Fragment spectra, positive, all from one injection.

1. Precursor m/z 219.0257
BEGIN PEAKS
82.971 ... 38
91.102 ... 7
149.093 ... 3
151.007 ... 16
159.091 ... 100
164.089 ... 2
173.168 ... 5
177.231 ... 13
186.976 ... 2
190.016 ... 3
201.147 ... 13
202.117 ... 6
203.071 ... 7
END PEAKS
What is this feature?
Likely inorganic or metal-containing ion. This scan alone may not settle the call. It comes off at 1.9 min.

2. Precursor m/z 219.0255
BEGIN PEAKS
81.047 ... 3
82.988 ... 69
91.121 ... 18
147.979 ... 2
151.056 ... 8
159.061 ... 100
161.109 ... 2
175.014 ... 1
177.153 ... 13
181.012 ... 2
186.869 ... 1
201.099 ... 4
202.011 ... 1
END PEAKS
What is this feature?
Likely inorganic or metal-containing ion. This scan alone may not settle the call. It comes off at 1.9 min.

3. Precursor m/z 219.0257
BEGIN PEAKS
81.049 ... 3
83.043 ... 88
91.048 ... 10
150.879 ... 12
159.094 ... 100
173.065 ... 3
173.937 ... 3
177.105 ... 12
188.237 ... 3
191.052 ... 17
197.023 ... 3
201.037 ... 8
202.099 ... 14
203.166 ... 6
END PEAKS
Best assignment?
Likely inorganic or metal-containing ion. This scan alone may not settle the call. It comes off at 1.9 min.

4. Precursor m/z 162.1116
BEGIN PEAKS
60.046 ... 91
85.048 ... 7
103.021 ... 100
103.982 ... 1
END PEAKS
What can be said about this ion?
Tentative composition C7H16NO3+. This scan alone may not settle the call. Much of the strong signal is not assigned to this ion. It comes off at 1.9 min.

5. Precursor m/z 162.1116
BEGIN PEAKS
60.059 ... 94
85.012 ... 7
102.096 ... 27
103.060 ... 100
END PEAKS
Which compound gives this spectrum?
Tentative composition C7H16NO3+. This scan alone may not settle the call. Much of the strong signal is not assigned to this ion. It comes off at 1.9 min.

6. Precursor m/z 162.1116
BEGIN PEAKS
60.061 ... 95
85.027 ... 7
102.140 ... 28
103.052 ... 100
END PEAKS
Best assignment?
Tentative composition C7H16NO3+. This scan alone may not settle the call. Much of the strong signal is not assigned to this ion. It comes off at 1.9 min.

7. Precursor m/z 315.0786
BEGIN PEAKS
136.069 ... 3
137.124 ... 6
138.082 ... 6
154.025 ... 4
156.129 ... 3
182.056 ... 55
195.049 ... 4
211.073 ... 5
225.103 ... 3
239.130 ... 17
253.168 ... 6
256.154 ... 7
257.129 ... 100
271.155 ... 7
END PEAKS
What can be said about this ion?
Tentative composition C10H16N2NaO8+. This scan alone may not settle the call. Much of the strong signal is not assigned to this ion. It comes off at 1.9 min.

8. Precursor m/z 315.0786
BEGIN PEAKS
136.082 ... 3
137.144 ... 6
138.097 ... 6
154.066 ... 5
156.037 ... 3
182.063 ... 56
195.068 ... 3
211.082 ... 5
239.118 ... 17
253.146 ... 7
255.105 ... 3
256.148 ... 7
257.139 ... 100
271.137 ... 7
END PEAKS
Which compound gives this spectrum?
Tentative composition C10H16N2NaO8+. This scan alone may not settle the call. Much of the strong signal is not assigned to this ion. It comes off at 1.9 min.

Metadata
Organism: Homo sapiens
Mass spectrometer: LTQ Orbitrap Velos (Thermo Scientific)
Sample: material: maternal plasma
Study: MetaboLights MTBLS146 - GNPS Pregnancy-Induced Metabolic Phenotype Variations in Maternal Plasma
Keywords: Homo sapiens
Accession: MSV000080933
